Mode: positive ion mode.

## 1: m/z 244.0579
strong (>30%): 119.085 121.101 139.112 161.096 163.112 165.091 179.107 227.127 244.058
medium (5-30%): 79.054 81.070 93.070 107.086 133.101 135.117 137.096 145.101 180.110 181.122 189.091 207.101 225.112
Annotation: Best ion formula, uncertain: C11H11NNaO4+. This ion alone may not settle the call. Much of the strong signal is not assigned to this ion. Eluted at 2.3 min.

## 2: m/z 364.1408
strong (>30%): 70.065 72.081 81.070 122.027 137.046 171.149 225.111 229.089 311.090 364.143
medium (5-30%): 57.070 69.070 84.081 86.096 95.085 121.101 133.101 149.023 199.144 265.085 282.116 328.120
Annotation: Precursor loses 2 H2O to 328.120. Fragments with one fitting formula: 133.101 C10H13+, 95.085 C7H11+, 86.096 C5H12N+, 84.081 C5H10N+, 81.070 C6H9+, 72.081 C4H10N+, 70.065 C4H8N+, 69.070 C5H9+, 57.070 C4H9+. Commonly read as 86.096 (leucine or isoleucine immonium), 84.081 (lysine or pipecolate immonium), 70.065 (proline immonium), though other structures fit. Eluted at 2.3 min.

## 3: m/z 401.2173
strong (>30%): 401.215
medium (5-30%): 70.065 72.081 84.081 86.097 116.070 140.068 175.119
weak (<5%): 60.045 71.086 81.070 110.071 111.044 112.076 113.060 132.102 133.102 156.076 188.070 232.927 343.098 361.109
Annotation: Fragments with one fitting formula: 156.076 C6H10N3O2+, 133.102 C10H13+, 116.070 C5H10NO2+, 113.060 C6H9O2+, 112.076 C6H10NO+, 111.044 C6H7O2+, 86.097 C5H12N+, 84.081 C5H10N+, 81.070 C6H9+, 72.081 C4H10N+, 71.086 C5H11+, 70.065 C4H8N+, 60.045 C2H6NO+. Commonly read as 86.097 (leucine or isoleucine immonium), 84.081 (lysine or pipecolate immonium), 70.065 (proline immonium), though other structures fit. Ranked ion formulas (unconfirmed): C21H29N4O4+ (89% of fragment height). Eluted at 2.3 min.

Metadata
Source: Mus musculus
Instrument: Q Exactive
Method: C18 UHPLC, Q Exactive, positive mode
Strain: C57BL/6N
Material: feces
Dataset: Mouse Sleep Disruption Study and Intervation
